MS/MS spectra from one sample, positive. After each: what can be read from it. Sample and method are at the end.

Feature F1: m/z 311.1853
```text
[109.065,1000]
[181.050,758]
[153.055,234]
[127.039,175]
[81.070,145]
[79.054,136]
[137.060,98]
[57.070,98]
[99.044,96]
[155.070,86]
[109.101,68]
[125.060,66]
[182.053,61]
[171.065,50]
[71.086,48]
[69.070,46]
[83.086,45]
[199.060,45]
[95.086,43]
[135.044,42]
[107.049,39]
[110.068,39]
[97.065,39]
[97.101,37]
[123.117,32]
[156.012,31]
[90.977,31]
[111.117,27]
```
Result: Ion C17H27O5+, likely [M+H]+ of C17H26O5; structure open. Confidence 0.87. It comes off at 6.3 min.
Annotated peaks: 57.070 = C4H9+; 69.070 = C5H9+; 71.086 = C5H11+; 79.054 = C6H7+; 81.070 = C6H9+; 83.086 = C6H11+; 95.086 = C7H11+; 99.044 = C5H7O2+; 109.065 = C7H9O+; 109.101 = C8H13+; 125.060 = C7H9O2+; 127.039 = C6H7O3+; 135.044 = C8H7O2+; 137.060 = C8H9O2+; 153.055 = C8H9O3+; 155.070 = C8H11O3+; 171.065 = C8H11O4+; 181.050 = C9H9O4+; 199.060 = C9H11O5+
Structure candidates for C17H26O5 [M+H]+, most likely first: 0.11 CC(C)COC(=O)C1=C(C(=O)OCC(C)C)C2(C)CCC1O2; 0.05 dibutyl 3-oxatricyclo[3.2.1.02,4]octane-6,7-dicarboxylate, CCCCOC(=O)C1C2CC(C3OC23)C1C(=O)OCCCC; 0.84 something else

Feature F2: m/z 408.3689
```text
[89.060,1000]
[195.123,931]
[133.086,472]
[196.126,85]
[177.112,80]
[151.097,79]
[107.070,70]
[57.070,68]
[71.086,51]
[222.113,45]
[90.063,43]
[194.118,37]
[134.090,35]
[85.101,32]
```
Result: [M+NH4]+ of C22H46O5; a weak lead is 2-[2-[2-(2-tetradecoxyethoxy)ethoxy]ethoxy]ethanol, CCCCCCCCCCCCCCOCCOCCOCCOCCO or something close to it. Likely class: Organooxygen compounds. Confidence 0.64. It comes off at 6.4 min.
Annotated peaks: 57.070 = C4H9+; 71.086 = C5H11+; 107.070 = C4H11O3+; 151.097 = C6H15O4+; 195.123 = C8H19O5+
Structure candidates for C22H46O5 [M+NH4]+, most likely first: 0.64 2-[2-[2-(2-tetradecoxyethoxy)ethoxy]ethoxy]ethanol, CCCCCCCCCCCCCCOCCOCCOCCOCCO; 0.36 something else

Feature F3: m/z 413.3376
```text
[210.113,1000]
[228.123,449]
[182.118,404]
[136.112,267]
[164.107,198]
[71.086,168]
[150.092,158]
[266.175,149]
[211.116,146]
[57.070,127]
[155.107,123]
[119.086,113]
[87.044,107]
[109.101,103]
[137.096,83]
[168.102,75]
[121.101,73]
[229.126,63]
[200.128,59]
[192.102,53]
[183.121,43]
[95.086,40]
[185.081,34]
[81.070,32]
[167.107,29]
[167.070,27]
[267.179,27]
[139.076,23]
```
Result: Tentative composition C23H45N2O4+. Confidence 0.78. It comes off at 6.3 min.
Annotated peaks: 57.070 = C4H9+; 71.086 = C5H11+; 87.044 = C4H7O2+; 95.086 = C7H11+; 109.101 = C8H13+; 119.086 = C9H11+; 121.101 = C9H13+; 136.112 = C9H14N+; 137.096 = C9H13O+; 150.092 = C9H12NO+; 155.107 = C9H15O2+; 164.107 = C10H14NO+; 168.102 = C9H14NO2+; 182.118 = C10H16NO2+; 192.102 = C11H14NO2+; 200.128 = C10H18NO3+; 210.113 = C11H16NO3+; 228.123 = C11H18NO4+

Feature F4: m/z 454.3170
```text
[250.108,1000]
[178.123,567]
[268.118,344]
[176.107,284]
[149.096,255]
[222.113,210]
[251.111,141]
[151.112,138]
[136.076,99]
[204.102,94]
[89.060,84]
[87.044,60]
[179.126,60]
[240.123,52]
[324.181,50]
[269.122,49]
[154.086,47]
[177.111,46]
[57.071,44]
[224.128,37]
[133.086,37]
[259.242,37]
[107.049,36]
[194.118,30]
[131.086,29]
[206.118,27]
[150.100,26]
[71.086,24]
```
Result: Tentative composition C25H44NO6+. This ion alone may not settle the call. Confidence 0.66. It comes off at 6.2 min.
Annotated peaks: 57.071 = C4H9+; 87.044 = C4H7O2+; 136.076 = C8H10NO+; 149.096 = C10H13O+; 151.112 = C10H15O+; 154.086 = C8H12NO2+; 176.107 = C11H14NO+; 178.123 = C11H16NO+; 204.102 = C12H14NO2+; 222.113 = C12H16NO3+; 240.123 = C12H18NO4+; 268.118 = C13H18NO5+; 324.181 = C17H26NO5+

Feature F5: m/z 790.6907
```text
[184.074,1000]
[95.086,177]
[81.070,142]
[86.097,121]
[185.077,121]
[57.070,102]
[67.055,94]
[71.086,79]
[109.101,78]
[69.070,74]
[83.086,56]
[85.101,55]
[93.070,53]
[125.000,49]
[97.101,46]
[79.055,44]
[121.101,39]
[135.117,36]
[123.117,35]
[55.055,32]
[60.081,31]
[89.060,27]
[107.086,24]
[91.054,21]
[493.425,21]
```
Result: Fragments with one fitting formula: 109.101 C8H13+, 95.086 C7H11+, 93.070 C7H9+, 86.097 C5H12N+, 85.101 C6H13+, 83.086 C6H11+, 81.070 C6H9+, 71.086 C5H11+, 69.070 C5H9+, 67.055 C5H7+, 57.070 C4H9+. No formula scored well. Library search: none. It comes off at 6.4 min.

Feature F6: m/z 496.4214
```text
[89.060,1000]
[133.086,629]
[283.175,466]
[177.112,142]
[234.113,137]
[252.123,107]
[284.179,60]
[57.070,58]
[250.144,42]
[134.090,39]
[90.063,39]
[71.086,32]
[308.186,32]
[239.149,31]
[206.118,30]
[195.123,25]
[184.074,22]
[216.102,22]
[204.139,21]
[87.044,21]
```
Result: Ion C26H58NO7+, likely [M+NH4]+ of C26H54O7; structure open. Confidence 0.89. It comes off at 6.3 min.
Annotated peaks: 57.070 = C4H9+; 283.175 = C12H27O7+
Structure candidates for C26H54O7 [M+NH4]+, most likely first: 0.30 3,6,9,12,15,18-Hexaoxadotriacontan-1-ol, CCCCCCCCCCCCCCOCCOCCOCCOCCOCCOCCO; 0.07 CCCCCCCCCCCCC(C)OCCOCCOCCOCCOCCOCCO (in silico); 0.63 something else

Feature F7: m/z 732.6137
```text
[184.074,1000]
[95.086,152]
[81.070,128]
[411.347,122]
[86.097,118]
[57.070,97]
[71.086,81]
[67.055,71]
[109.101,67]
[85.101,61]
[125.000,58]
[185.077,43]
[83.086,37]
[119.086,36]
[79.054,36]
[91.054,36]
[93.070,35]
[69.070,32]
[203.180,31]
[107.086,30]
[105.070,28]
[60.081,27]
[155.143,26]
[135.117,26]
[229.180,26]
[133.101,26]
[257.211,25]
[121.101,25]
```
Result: Fragments with one fitting formula: 109.101 C8H13+, 95.086 C7H11+, 86.097 C5H12N+, 85.101 C6H13+, 81.070 C6H9+, 71.086 C5H11+, 67.055 C5H7+, 57.070 C4H9+. No formula scored well. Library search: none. It comes off at 6.3 min.

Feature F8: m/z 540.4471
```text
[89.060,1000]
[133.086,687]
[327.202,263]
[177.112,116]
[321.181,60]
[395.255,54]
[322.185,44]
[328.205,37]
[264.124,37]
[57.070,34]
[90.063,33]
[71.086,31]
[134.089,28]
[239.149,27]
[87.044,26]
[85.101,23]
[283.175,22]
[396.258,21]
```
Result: [M+NH4]+ of C28H58O8; a weak lead is CCCCCCCCCCCCCCOCCOCCOCCOCCOCCOCCOCCO or something close to it. Confidence 0.59. It comes off at 6.3 min.
Annotated peaks: 327.202 = C14H31O8+
Structure candidates for C28H58O8 [M+NH4]+, most likely first: 0.59 CCCCCCCCCCCCCCOCCOCCOCCOCCOCCOCCOCCO; 0.41 something else

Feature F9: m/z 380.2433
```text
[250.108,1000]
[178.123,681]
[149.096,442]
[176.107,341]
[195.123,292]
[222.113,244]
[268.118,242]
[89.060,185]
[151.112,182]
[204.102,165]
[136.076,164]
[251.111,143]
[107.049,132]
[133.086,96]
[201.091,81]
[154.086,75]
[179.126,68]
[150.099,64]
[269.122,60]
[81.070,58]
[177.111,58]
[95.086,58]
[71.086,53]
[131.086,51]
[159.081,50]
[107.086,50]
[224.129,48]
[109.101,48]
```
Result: Ion C21H34NO5+, likely [M+H]+ of C21H33NO5; structure open. Confidence 0.85. It comes off at 6.2 min.
Annotated peaks: 71.086 = C5H11+; 81.070 = C6H9+; 95.086 = C7H11+; 107.049 = C7H7O+; 107.086 = C8H11+; 109.101 = C8H13+; 131.086 = C10H11+; 136.076 = C8H10NO+; 149.096 = C10H13O+; 151.112 = C10H15O+; 154.086 = C8H12NO2+; 159.081 = C11H11O+; 176.107 = C11H14NO+; 178.123 = C11H16NO+; 195.123 = C8H19O5+; 201.091 = C13H13O2+; 204.102 = C12H14NO2+; 222.113 = C12H16NO3+; 224.129 = C12H18NO3+; 250.108 = C13H16NO4+; 268.118 = C13H18NO5+

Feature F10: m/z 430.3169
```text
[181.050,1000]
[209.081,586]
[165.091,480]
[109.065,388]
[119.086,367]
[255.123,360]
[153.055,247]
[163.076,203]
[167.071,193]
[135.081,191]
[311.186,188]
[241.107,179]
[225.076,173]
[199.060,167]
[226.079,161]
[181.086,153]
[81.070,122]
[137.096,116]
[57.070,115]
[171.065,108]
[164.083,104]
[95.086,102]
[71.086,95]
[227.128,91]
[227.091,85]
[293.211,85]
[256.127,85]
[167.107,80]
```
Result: Tentative composition C23H44NO6+. A better scan would help confirm this. Confidence 0.89. It comes off at 6.3 min.
Annotated peaks: 57.070 = C4H9+; 71.086 = C5H11+; 81.070 = C6H9+; 95.086 = C7H11+; 109.065 = C7H9O+; 119.086 = C9H11+; 135.081 = C9H11O+; 137.096 = C9H13O+; 153.055 = C8H9O3+; 163.076 = C10H11O2+; 164.083 = C10H12O2+•; 165.091 = C10H13O2+; 167.071 = C9H11O3+; 167.107 = C10H15O2+; 171.065 = C8H11O4+; 181.050 = C9H9O4+; 181.086 = C10H13O3+; 199.060 = C9H11O5+; 209.081 = C11H13O4+; 225.076 = C11H13O5+; 227.091 = C11H15O5+; 227.128 = C12H19O4+

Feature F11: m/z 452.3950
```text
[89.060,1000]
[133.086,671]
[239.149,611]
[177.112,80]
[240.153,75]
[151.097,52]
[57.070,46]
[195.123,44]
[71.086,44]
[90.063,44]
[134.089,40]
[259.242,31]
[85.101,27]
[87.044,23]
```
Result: Likely CCCCCCCCCCCCCCOCCOCCOCCOCCOCCO or a close isomer (C24H50O6, [M+NH4]+). Likely class: Organooxygen compounds. Confidence 0.75. It comes off at 6.4 min.
Annotated peaks: 57.070 = C4H9+; 71.086 = C5H11+; 151.097 = C6H15O4+; 195.123 = C8H19O5+; 239.149 = C10H23O6+
Structure candidates for C24H50O6 [M+NH4]+, most likely first: 0.75 CCCCCCCCCCCCCCOCCOCCOCCOCCOCCO; 0.25 something else

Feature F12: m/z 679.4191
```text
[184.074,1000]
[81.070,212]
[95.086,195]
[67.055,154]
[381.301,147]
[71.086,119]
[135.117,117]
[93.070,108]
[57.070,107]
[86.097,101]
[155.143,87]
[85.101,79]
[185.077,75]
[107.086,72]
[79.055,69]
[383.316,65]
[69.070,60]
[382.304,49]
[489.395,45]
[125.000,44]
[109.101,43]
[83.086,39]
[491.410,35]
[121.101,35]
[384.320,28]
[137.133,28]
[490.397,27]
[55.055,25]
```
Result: Fragments with one fitting formula: 155.143 C10H19O+, 135.117 C10H15+, 107.086 C8H11+, 95.086 C7H11+, 93.070 C7H9+, 86.097 C5H12N+, 85.101 C6H13+, 81.070 C6H9+, 79.055 C6H7+, 71.086 C5H11+, 69.070 C5H9+, 67.055 C5H7+, 57.070 C4H9+. No formula scored well. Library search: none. It comes off at 6.4 min.

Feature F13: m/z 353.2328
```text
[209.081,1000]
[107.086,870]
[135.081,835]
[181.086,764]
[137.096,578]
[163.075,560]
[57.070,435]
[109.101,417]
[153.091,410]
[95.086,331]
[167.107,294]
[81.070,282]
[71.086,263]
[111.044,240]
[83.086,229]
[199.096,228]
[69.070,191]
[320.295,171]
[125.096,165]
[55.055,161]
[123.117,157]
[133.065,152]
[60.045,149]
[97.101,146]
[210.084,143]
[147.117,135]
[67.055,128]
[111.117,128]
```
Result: Ion C20H33O5+, likely [M+H]+ of C20H32O5; structure open. Confidence 0.71. It comes off at 6.3 min.
Annotated peaks: 55.055 = C4H7+; 57.070 = C4H9+; 67.055 = C5H7+; 69.070 = C5H9+; 71.086 = C5H11+; 81.070 = C6H9+; 83.086 = C6H11+; 95.086 = C7H11+; 97.101 = C7H13+; 107.086 = C8H11+; 109.101 = C8H13+; 111.044 = C6H7O2+; 111.117 = C8H15+; 123.117 = C9H15+; 125.096 = C8H13O+; 133.065 = C9H9O+; 135.081 = C9H11O+; 137.096 = C9H13O+; 147.117 = C11H15+; 153.091 = C9H13O2+; 163.075 = C10H11O2+; 167.107 = C10H15O2+; 181.086 = C10H13O3+; 199.096 = C10H15O4+; 209.081 = C11H13O4+

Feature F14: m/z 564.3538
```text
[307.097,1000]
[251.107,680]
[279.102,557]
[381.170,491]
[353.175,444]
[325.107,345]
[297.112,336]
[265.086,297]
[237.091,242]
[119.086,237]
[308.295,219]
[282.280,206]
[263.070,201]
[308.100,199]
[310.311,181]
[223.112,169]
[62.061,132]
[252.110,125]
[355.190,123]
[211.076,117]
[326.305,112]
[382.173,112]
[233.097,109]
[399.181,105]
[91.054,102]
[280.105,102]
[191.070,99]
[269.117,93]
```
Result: Fragments with one fitting formula: 119.086 C9H11+, 91.054 C7H7+, 62.061 C2H8NO+. No formula scored well. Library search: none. It comes off at 6.4 min.

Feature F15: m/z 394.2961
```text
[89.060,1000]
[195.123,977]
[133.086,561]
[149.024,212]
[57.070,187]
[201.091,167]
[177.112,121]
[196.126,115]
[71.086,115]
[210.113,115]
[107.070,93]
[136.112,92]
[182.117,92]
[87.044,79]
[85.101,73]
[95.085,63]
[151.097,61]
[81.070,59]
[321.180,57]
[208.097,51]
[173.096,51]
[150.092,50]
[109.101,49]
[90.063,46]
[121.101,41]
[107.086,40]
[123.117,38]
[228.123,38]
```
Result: Fragments with one fitting formula: 151.097 C6H15O4+, 136.112 C9H14N+, 133.086 C6H13O3+, 107.070 C4H11O3+, 95.085 C7H11+, 89.060 C4H9O2+, 87.044 C4H7O2+, 85.101 C6H13+, 81.070 C6H9+, 71.086 C5H11+, 57.070 C4H9+. Commonly read as 133.086 (polyethylene glycol unit), 89.060 (polyethylene glycol unit), though other structures fit. No formula scored well. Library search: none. It comes off at 6.3 min.

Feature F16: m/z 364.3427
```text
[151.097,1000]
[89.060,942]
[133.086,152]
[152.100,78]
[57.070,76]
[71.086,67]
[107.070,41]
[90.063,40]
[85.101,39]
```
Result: [M+NH4]+ of C20H42O4; a weak lead is 2-[2-(2-tetradecoxyethoxy)ethoxy]ethanol, CCCCCCCCCCCCCCOCCOCCOCCO or something close to it. Likely class: Organooxygen compounds. Confidence 0.59. It comes off at 6.4 min.
Annotated peaks: 57.070 = C4H9+; 71.086 = C5H11+; 107.070 = C4H11O3+; 151.097 = C6H15O4+
Structure candidates for C20H42O4 [M+NH4]+, most likely first: 0.59 2-[2-(2-tetradecoxyethoxy)ethoxy]ethanol, CCCCCCCCCCCCCCOCCOCCOCCO; 0.41 something else

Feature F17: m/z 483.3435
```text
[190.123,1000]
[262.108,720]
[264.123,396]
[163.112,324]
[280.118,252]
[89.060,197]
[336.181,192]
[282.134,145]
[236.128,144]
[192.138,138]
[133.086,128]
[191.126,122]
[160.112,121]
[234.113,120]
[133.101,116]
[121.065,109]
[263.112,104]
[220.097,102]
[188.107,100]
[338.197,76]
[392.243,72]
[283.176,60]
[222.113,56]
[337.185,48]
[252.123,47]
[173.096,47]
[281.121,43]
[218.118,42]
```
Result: Fragments with one fitting formula: 163.112 C11H15O+, 160.112 C11H14N+, 133.101 C10H13+, 133.086 C6H13O3+, 121.065 C8H9O+, 89.060 C4H9O2+. Commonly read as 89.060 (polyethylene glycol unit), though other structures fit. Tentative formulas, best first: C26H47N2O6+ (score 0.46, explains 82%). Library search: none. It comes off at 6.3 min.

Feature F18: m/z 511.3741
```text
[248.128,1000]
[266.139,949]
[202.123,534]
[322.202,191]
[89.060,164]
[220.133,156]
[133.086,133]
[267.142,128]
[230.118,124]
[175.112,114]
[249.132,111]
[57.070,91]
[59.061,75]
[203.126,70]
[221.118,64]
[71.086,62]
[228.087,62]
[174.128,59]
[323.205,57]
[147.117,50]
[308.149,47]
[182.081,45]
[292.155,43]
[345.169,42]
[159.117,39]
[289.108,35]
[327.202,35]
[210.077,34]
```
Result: Fragments with one fitting formula: 174.128 C12H16N+, 147.117 C11H15+, 133.086 C6H13O3+, 89.060 C4H9O2+, 71.086 C5H11+, 59.061 C2H7N2+, 57.070 C4H9+. Commonly read as 89.060 (polyethylene glycol unit), though other structures fit. Tentative formulas, best first: C28H51N2O6+ (score 0.46, explains 85%). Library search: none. It comes off at 6.2 min.

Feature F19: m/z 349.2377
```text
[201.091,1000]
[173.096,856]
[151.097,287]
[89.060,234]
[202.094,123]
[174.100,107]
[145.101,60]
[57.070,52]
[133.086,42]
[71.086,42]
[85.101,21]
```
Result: Ion C21H33O4+, likely [M+H]+ of C21H32O4; structure open. Confidence 0.94. It comes off at 6.3 min.
Annotated peaks: 57.070 = C4H9+; 71.086 = C5H11+; 145.101 = C11H13+; 151.097 = C6H15O4+; 173.096 = C12H13O+

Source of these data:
Species: Mus musculus
MS platform: Q Exactive
Preparation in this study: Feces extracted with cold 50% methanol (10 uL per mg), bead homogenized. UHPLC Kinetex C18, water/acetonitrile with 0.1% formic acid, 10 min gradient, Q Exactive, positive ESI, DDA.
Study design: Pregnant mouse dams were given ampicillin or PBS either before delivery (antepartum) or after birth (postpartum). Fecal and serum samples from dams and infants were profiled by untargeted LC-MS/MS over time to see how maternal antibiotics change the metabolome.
Method: C18 positive mode DDA Q Exactive
Title: Maternal Infant Mouse Antibiotics
Keywords: antibiotics, milk
